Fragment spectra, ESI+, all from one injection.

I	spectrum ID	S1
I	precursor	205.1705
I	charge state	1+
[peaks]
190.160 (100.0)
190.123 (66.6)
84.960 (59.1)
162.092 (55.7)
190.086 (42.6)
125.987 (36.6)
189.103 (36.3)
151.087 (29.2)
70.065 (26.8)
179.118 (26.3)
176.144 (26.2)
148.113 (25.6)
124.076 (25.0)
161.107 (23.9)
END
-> Best ion formula, uncertain: C13H21N2+. This scan alone may not settle the call. Much of the strong signal is not assigned to this ion. Eluted at 191 s.

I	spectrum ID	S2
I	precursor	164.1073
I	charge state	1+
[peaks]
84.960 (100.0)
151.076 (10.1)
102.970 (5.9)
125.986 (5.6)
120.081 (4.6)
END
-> The ion is C10H14NO+. This scan alone may not settle the call. Much of the strong signal is not assigned to this ion. Eluted at 191 s.

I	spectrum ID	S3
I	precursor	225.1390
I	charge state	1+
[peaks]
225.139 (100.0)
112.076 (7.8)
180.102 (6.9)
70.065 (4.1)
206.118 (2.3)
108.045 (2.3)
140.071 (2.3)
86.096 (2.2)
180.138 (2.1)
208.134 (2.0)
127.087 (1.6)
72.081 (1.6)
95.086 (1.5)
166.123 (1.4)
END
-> Best ion formula, uncertain: C15H17N2+. May be an in-source fragment. Eluted at 194 s.

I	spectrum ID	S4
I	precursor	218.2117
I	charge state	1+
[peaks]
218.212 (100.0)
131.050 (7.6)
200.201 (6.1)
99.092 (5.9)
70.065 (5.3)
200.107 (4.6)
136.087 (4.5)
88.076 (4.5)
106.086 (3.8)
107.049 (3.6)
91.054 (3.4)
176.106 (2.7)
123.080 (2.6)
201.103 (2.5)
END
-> The ion is C12H28NO2+. Eluted at 189 s.

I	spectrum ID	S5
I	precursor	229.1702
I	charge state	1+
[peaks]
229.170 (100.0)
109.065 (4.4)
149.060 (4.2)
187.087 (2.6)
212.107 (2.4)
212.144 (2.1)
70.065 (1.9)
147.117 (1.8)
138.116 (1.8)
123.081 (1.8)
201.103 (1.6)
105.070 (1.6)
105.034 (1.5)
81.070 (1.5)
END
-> Mass differences fit NH3 to 212.144. Small ions: 147.117 C11H15+, 105.070 C8H9+, 81.070 C6H9+, 70.065 C4H8N+. Eluted at 195 s.

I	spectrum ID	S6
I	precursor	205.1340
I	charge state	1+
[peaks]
190.159 (100.0)
84.960 (40.4)
190.123 (39.5)
179.155 (31.2)
180.102 (29.2)
190.087 (23.7)
84.081 (21.7) "C5H10N+"
151.087 (20.3) "C8H11N2O+"
162.091 (19.0) "C10H12NO+"
162.128 (17.4) "C11H16N+"
70.065 (17.2) "C4H8N+"
176.107 (17.1) "C11H14NO+"
151.123 (16.5) "C9H15N2+"
165.139 (16.5)
END
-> Best ion formula, uncertain: C12H17N2O+. Eluted at 200 s.

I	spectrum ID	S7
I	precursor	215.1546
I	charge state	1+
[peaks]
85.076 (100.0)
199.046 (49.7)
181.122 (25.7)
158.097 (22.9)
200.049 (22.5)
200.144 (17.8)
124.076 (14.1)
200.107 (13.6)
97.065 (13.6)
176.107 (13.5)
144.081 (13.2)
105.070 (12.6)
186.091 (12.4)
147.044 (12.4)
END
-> Best ion formula, uncertain: C14H19N2+. Much of the strong signal is not assigned to this ion. Eluted at 193 s.

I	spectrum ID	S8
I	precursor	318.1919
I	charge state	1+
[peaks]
99.044 (100.0) "C5H7O2+"
97.065 (50.7) "C6H9O+"
115.076 (27.1) "C6H11O2+"
101.060 (22.6) "C5H9O2+"
157.086 (18.1) "C8H13O3+"
70.066 (13.5)
111.044 (12.2) "C6H7O2+"
109.065 (12.0) "C7H9O+"
95.086 (11.4) "C7H11+"
113.060 (10.7) "C6H9O2+"
123.081 (10.2) "C8H11O+"
120.081 (8.3)
219.138 (7.4) "C14H19O2+"
109.101 (6.6) "C8H13+"
END
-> Likely formula C15H24O6 ([M+NH4]+, ion C15H28NO6+). Eluted at 201 s.
Candidates for C15H24O6 [M+NH4]+, with the chance of each: 0.11 CC=COC1C(C2COC(C)(C)O2)OC2OC(C)(C)OC21; 0.89 something else

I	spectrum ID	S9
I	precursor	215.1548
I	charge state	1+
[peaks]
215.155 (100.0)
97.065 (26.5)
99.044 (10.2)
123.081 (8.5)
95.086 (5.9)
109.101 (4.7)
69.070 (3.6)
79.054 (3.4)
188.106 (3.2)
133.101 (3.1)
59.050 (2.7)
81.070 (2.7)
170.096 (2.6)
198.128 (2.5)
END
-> Best ion formula, uncertain: C14H19N2+. This scan alone may not settle the call. Eluted at 199 s.

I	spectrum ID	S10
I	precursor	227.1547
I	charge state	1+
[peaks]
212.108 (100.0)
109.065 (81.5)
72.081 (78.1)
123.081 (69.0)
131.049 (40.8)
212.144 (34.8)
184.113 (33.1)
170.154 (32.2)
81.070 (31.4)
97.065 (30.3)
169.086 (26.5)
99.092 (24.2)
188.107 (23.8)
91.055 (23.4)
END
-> Best ion formula, uncertain: C15H19N2+. This scan alone may not settle the call. Much of the strong signal is not assigned to this ion. Eluted at 202 s.

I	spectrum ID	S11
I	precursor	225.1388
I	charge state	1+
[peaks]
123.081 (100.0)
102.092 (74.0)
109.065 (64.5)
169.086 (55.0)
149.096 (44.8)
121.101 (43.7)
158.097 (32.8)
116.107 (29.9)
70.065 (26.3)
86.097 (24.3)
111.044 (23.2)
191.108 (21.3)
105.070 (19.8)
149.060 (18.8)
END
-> Best ion formula, uncertain: C15H17N2+. May be an in-source fragment. Much of the strong signal is not assigned to this ion. Eluted at 197 s.

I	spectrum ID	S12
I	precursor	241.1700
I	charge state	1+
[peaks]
241.171 (100.0) "precursor"
224.145 (7.4) "C16H18N+"
210.129 (6.4) "C15H16N+"
123.081 (4.3)
70.066 (3.2) "C4H8N+"
72.081 (3.0) "C4H10N+"
84.081 (2.9) "C5H10N+"
121.102 (2.5) "C9H13+"
225.140 (2.4) "C15H17N2+"
223.088 (1.9)
119.086 (1.7) "C9H11+"
184.113 (1.7) "C13H14N+"
100.112 (1.6) "C6H14N+"
137.097 (1.6)
END
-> Likely formula C16H20N2 ([M+H]+, ion C16H21N2+). Eluted at 195 s.

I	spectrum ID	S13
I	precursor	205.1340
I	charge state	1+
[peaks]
205.134 (100.0) "precursor"
188.144 (18.8)
109.065 (8.8) "C7H9O+"
169.086 (7.6)
146.097 (6.9) "C10H12N+"
188.108 (6.7) "C12H14NO+"
163.123 (6.4) "C10H15N2+"
177.139 (5.9) "C11H17N2+"
160.112 (5.5) "C11H14N+"
109.076 (5.5) "C6H9N2+"
163.087 (4.3) "C9H11N2O+"
94.065 (4.1) "C6H8N+"
188.071 (3.7)
149.072 (3.4) "C8H9N2O+"
END
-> The ion is C12H17N2O+. Eluted at 202 s.

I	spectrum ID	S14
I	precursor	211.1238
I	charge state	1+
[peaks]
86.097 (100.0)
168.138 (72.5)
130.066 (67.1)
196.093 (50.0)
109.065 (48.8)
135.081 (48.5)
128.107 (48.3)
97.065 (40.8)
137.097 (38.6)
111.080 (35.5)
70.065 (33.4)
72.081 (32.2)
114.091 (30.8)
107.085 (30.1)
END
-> Best ion formula, uncertain: C14H15N2+. This scan alone may not settle the call. Much of the strong signal is not assigned to this ion. Eluted at 190 s.

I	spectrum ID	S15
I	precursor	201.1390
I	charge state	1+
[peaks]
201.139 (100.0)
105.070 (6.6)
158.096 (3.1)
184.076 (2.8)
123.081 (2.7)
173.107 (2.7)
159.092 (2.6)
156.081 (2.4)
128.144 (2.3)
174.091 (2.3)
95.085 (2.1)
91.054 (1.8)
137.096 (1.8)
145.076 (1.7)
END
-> Mass differences fit C2H4 to 173.107, C3H6 to 159.092, C2H7N to 156.081, C4H8 to 145.076. Small ions: 173.107 C11H13N2+, 159.092 C10H11N2+, 158.096 C11H12N+, 156.081 C11H10N+, 145.076 C9H9N2+, 105.070 C8H9+, 95.085 C7H11+, 91.054 C7H7+. Eluted at 200 s.

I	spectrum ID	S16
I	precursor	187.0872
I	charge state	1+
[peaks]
187.087 (100.0) "precursor"
109.065 (5.2) "C7H9O+"
118.065 (4.1) "C8H8N+"
123.081 (3.2)
70.065 (2.4)
91.054 (2.1) "C7H7+"
81.070 (1.9)
111.081 (1.7)
145.076 (1.7) "C9H9N2+"
123.117 (1.5)
127.075 (1.4)
125.097 (1.4)
172.063 (1.1) "C10H8N2O+•"
144.081 (1.1) "C10H10N+"
END
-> Likely formula C11H10N2O ([M+H]+, ion C11H11N2O+). This scan alone may not settle the call. Eluted at 200 s.

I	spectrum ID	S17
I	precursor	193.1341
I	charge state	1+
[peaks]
193.134 (100.0) "precursor"
151.123 (9.1) "C9H15N2+"
176.109 (8.1)
134.096 (8.1) "C9H12N+"
148.112 (7.2) "C10H14N+"
126.092 (5.4) "C7H12NO+"
98.060 (4.8) "C5H8NO+"
120.081 (4.2) "C8H10N+"
137.071 (3.8) "C7H9N2O+"
122.097 (3.6) "C8H12N+"
162.092 (3.5) "C10H12NO+"
96.081 (3.4) "C6H10N+"
176.144 (3.3)
109.076 (3.2) "C6H9N2+"
END
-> Best ion formula, uncertain: C11H17N2O+. Eluted at 195 s.

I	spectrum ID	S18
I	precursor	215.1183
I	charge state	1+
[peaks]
215.118 (100.0) "precursor"
137.071 (58.0) "C7H9N2O+"
97.065 (7.5) "C6H9O+"
109.076 (5.9) "C6H9N2+"
123.081 (4.4) "C8H11O+"
116.071 (3.4)
99.044 (3.3)
198.092 (2.4) "C13H12NO+"
138.075 (2.4)
95.086 (2.3) "C7H11+"
END
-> [M+H]+ of C13H14N2O; a weak lead is Butrepyrazinone, Cc1nc(Cc2ccccc2)c(=O)[nH]c1C or something close to it. Eluted at 201 s.
Candidates for C13H14N2O [M+H]+, with the chance of each: 0.39 Butrepyrazinone, Cc1nc(Cc2ccccc2)c(=O)[nH]c1C; 0.04 5-benzyl-4,6-dimethyl-1H-pyrimidin-2-one, Cc1nc(=O)[nH]c(C)c1Cc1ccccc1; 0.57 something else

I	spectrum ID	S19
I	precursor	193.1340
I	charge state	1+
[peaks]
178.123 (100.0)
137.097 (71.7) "C9H13O+"
95.086 (67.7) "C7H11+"
150.128 (67.1) "C10H16N+"
84.081 (67.0) "C5H10N+"
69.070 (64.8) "C5H9+"
176.107 (63.0) "C11H14NO+"
99.092 (58.4) "C5H11N2+"
153.139 (52.9)
164.108 (52.9) "C10H14NO+"
153.128 (52.7) "C10H17O+"
94.029 (51.3) "C5H4NO+"
82.065 (50.5) "C5H8N+"
89.060 (49.8)
END
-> Best ion formula, uncertain: C11H17N2O+. This scan alone may not settle the call. Eluted at 189 s.

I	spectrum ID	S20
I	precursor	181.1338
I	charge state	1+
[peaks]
72.081 (100.0) "C4H10N+"
113.964 (53.6)
123.081 (22.0) "C8H11O+"
141.959 (12.9)
101.950 (12.4)
95.086 (12.2) "C7H11+"
156.139 (9.6)
57.070 (6.2) "C4H9+"
131.975 (6.0)
72.937 (4.6)
123.117 (4.5) "C9H15+"
137.097 (4.2) "C9H13O+"
152.107 (4.2) "C9H14NO+"
119.961 (4.1)
END
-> Likely formula C10H16N2O ([M+H]+, ion C10H17N2O+). Eluted at 197 s.

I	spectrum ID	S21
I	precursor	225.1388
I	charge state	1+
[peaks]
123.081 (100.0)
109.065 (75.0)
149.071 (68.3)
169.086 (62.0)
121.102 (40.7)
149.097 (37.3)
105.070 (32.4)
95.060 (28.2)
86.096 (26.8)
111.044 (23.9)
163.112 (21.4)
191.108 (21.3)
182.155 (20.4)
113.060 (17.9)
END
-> Small ions: 121.102 C9H13+, 105.070 C8H9+, 95.060 C5H7N2+, 86.096 C5H12N+. Eluted at 199 s.

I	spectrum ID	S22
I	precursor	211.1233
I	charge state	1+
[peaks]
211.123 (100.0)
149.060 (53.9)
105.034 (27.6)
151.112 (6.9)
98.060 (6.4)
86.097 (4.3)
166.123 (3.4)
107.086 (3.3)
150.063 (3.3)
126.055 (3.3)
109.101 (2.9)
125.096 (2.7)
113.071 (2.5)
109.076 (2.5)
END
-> Best ion formula, uncertain: C14H15N2+. This spectrum alone may not be enough to confirm it. Eluted at 196 s.

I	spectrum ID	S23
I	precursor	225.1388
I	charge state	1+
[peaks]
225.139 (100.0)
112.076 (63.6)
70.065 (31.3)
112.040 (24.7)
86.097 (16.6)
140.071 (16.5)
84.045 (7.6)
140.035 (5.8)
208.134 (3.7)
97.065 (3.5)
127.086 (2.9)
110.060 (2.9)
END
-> Small ions: 86.097 C5H12N+. Eluted at 188 s.

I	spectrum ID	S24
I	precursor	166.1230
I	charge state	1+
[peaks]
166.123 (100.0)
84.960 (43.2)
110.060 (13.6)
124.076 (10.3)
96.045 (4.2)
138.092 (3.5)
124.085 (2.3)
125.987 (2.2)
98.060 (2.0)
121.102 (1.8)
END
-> Best ion formula, uncertain: C10H16NO+. Eluted at 201 s.

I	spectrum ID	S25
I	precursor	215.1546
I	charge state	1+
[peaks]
215.154 (100.0) "precursor"
97.065 (15.9)
91.054 (14.3) "C7H7+"
86.097 (7.2) "C5H12N+"
99.044 (6.6)
123.081 (4.5)
95.086 (2.6) "C7H11+"
69.070 (2.5) "C5H9+"
79.054 (2.3) "C6H7+"
101.060 (2.1)
198.128 (1.9) "C14H16N+"
181.123 (1.8)
187.123 (1.7) "C12H15N2+"
198.092 (1.6)
END
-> Best ion formula, uncertain: C14H19N2+. This scan alone may not settle the call. Eluted at 190 s.

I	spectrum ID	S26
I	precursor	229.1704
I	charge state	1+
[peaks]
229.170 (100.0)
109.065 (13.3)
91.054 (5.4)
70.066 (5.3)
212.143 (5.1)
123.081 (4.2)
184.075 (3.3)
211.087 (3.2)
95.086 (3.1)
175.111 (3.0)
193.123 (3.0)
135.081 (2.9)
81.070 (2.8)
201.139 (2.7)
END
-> Best ion formula, uncertain: C15H21N2+. Eluted at 188 s.

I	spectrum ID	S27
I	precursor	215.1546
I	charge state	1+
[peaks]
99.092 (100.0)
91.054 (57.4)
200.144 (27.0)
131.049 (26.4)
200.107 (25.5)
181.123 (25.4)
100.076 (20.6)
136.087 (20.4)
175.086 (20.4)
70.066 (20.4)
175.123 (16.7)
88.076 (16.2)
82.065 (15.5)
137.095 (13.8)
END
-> Likely formula C14H18N2 ([M+H]+, ion C14H19N2+). Eluted at 190 s.

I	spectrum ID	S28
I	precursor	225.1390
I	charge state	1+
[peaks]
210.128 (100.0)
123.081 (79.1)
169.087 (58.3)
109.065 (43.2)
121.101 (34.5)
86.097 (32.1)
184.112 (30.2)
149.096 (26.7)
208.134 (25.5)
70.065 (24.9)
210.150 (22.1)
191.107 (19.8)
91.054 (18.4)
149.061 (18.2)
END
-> Small ions: 121.101 C9H13+, 91.054 C7H7+, 86.097 C5H12N+. Eluted at 191 s.

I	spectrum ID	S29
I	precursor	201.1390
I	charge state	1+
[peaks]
105.070 (100.0) "C8H9+"
158.097 (23.1) "C11H12N+"
109.065 (18.7)
186.092 (16.4)
186.128 (14.9)
131.050 (14.1)
176.108 (12.7)
175.123 (11.3) "C11H15N2+"
169.087 (11.1)
161.108 (9.4) "C10H13N2+"
136.076 (9.1)
146.097 (6.1) "C10H12N+"
91.054 (6.0) "C7H7+"
144.081 (6.0) "C10H10N+"
END
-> Best ion formula, uncertain: C13H17N2+. Eluted at 191 s.

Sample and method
Species: Homo sapiens
MS platform: Q Exactive
Sample: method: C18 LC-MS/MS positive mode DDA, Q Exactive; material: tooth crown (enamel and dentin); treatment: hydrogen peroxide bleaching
Dataset: phase 3 300 human teeth samples
